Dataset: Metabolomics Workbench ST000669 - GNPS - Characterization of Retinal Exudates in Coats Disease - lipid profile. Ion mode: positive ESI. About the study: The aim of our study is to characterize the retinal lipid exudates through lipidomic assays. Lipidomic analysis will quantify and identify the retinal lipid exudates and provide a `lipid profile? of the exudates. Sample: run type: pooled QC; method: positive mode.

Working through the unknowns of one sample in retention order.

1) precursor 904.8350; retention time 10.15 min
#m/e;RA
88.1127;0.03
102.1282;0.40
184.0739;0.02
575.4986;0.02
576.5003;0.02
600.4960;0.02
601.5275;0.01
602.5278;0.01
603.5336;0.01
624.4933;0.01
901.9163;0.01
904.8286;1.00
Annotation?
Ion formula probably C57H110NO6+. Estimated probability 0.86.
Peak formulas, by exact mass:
- 904.8286 = C57H110NO6+ precursor
- 576.5003 = C36H66NO4+

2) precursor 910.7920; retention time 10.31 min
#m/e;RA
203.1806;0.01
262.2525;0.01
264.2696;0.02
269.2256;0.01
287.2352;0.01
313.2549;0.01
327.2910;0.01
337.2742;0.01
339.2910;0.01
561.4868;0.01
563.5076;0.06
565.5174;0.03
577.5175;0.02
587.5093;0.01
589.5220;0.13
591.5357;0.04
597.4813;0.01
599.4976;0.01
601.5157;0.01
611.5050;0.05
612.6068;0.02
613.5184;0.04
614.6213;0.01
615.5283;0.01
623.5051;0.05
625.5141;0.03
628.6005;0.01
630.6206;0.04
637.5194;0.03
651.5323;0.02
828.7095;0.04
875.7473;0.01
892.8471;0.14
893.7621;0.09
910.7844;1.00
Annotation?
The ion is C58H104NO6+. Estimated probability 0.99.
Peak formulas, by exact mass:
- 910.7844 = C58H104NO6+ precursor
- 893.7621 = C58H101O6+ (loss of NH3)
- 875.7473 = C58H99O5+ (loss of H2O + NH3)
- 828.7095 = C52H94NO6+ (loss of C6H10)
- 651.5323 = C43H71O4+
- 637.5194 = C42H69O4+
- 630.6206 = C42H80NO2+
- 623.5051 = C41H67O4+
- 614.6213 = C42H80NO+
- 613.5184 = C40H69O4+
- 612.6068 = C42H78NO+
- 611.5050 = C40H67O4+
- 591.5357 = C38H71O4+
- 577.5175 = C37H69O4+
- 565.5174 = C36H69O4+
- 563.5076 = C39H65NO+•
- 339.2910 = C21H39O3+
- 337.2742 = C21H37O3+
- 327.2910 = C20H39O3+
- 269.2256 = C20H29+
- 264.2696 = C18H34N+
- 262.2525 = C18H32N+
- 203.1806 = C15H23+

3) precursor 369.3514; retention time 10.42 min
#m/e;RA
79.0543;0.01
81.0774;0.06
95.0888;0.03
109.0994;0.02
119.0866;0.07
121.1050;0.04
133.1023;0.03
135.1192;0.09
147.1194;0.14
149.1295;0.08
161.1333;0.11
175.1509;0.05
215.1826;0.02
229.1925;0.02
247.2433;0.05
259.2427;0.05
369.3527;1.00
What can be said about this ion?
The ion is C27H45+.

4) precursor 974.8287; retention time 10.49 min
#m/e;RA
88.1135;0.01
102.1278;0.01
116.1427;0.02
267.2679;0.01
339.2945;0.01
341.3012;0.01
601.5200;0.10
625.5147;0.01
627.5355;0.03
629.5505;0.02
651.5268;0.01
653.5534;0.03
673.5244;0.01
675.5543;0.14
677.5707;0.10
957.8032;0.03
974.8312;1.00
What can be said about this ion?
Mass differences fit NH3 to 957.8032. Low-mass fragments fit 116.1427 C7H18N+, 102.1278 C6H16N+.

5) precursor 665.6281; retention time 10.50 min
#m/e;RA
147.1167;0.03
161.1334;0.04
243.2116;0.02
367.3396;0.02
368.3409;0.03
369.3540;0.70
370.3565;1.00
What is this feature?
The ion is C46H81O2+.

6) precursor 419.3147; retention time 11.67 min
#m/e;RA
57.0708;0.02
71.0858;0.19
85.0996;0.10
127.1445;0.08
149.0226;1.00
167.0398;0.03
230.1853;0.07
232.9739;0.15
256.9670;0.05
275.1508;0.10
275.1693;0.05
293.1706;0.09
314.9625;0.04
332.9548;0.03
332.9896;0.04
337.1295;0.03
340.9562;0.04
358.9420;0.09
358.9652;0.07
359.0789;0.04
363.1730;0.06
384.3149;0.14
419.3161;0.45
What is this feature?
Ion C26H43O4+, likely [M+H]+ of C26H42O4; structure open. Class: Benzene and substituted derivatives. Estimated probability 0.87.
Structure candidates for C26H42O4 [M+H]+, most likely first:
- 0.11 Diisononyl phthalate, CC(C)CCCCCCOC(=O)c1ccccc1C(=O)OCCCCCCC(C)C
- 0.04 Dinonyl phthalate, CCCCCCCCCOC(=O)c1ccccc1C(=O)OCCCCCCCCC
- 0.04 CCCC(C)CC(C)COC(=O)c1ccccc1C(=O)OCCCC(C)CC(C)C
- 0.04 Octyl decyl phthalate, CCCCCCCCCCOC(=O)c1ccccc1C(=O)OCCCCCCCC
- 0.77 not listed
Peak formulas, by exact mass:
- 419.3161 = C26H43O4+ precursor
- 149.0226 = C8H5O3+
- 71.0858 = C5H11+
